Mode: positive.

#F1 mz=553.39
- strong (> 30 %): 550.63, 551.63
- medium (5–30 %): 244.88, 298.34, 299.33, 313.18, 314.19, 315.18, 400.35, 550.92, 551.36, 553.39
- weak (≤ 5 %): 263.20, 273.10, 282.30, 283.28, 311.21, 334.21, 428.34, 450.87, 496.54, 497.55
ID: Best ion formula, uncertain: C30H58NaO5S+. Retention 582 s.

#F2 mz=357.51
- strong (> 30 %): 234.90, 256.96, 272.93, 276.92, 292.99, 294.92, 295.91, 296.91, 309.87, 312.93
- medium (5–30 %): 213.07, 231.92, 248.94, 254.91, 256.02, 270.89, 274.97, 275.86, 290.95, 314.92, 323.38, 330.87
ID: Likely inorganic or metal-containing ion. (p = 0.65). Retention 782 s.

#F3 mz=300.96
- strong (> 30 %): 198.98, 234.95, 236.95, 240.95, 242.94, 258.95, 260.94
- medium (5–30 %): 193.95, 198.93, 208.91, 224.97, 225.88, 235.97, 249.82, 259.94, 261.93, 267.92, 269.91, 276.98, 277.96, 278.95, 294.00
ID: Likely inorganic or metal-containing ion. (p = 0.65). Retention 767 s.

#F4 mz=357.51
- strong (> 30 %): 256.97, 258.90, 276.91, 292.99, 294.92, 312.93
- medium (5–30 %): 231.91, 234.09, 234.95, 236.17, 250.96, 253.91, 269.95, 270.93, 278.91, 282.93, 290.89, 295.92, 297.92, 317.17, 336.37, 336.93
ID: Likely inorganic or metal-containing ion. (p = 0.65). Retention 769 s.

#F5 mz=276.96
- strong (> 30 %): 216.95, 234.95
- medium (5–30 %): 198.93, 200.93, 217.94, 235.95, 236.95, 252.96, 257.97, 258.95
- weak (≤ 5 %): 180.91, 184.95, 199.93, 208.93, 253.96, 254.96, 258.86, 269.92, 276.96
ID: Likely inorganic or metal-containing ion. (p = 0.80). Retention 749 s.

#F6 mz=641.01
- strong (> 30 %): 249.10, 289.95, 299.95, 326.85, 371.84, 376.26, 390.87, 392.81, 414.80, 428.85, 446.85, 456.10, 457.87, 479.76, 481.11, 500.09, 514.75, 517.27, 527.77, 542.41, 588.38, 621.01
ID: Likely inorganic or metal-containing ion. (p = 0.65). Retention 145 s.

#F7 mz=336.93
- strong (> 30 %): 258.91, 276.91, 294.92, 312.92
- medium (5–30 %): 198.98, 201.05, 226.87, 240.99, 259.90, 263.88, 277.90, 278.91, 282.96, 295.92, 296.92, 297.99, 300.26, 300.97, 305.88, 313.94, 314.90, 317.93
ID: Likely inorganic or metal-containing ion. (p = 0.65). Retention 761 s.

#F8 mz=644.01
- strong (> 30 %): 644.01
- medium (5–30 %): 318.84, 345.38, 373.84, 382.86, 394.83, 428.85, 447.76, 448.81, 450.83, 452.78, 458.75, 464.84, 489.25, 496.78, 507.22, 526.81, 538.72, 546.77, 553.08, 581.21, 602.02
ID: Likely inorganic or metal-containing ion. (p = 0.65). Retention 764 s.

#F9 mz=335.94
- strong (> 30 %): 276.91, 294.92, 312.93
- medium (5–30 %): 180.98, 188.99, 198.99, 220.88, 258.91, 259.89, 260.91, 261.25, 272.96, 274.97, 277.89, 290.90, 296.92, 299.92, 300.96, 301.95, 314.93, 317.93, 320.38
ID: Likely inorganic or metal-containing ion. (p = 0.65). Retention 145 s.

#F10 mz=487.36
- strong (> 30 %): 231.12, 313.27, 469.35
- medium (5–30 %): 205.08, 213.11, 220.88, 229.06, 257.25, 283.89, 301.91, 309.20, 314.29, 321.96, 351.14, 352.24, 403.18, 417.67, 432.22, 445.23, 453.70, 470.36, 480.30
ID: Best ion formula, uncertain: C27H51O7+. A better scan would help confirm this. Retention 407 s.

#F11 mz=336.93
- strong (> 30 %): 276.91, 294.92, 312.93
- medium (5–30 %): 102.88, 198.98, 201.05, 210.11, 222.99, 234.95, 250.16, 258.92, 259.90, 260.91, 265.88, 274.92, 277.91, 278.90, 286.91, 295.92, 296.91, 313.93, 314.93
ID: Likely inorganic or metal-containing ion. (p = 0.65). Retention 768 s.

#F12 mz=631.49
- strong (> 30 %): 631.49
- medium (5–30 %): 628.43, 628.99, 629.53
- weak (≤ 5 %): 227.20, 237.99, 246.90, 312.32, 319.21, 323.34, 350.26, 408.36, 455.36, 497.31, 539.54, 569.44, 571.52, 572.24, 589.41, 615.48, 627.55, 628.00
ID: The ion is C37H68NaO6+. A better scan would help confirm this. Retention 598 s.

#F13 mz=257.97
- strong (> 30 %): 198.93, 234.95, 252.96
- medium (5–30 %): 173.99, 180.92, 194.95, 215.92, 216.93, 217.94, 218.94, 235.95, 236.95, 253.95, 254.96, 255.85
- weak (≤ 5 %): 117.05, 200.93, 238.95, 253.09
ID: Likely inorganic or metal-containing ion. (p = 0.80). Retention 744 s.

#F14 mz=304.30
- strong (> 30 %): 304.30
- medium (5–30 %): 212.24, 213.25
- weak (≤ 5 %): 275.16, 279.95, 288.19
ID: Best ion formula, uncertain: C21H38N+. Retention 705 s.

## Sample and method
Organism: Cyanobacteria
Instrument: microTOF LC
Preparation in this study: Crude extracts and 75% and 100% MeOH fractions after C8 chromatography; analysed by LC-MS on a microTOF LC instrument.
Run details: method: microTOF LC; material: culture extract; setting: freshwater
Project: Freshwater Cyanobacteria Crudes and Fractions University of Hawaii at Manoa
Repository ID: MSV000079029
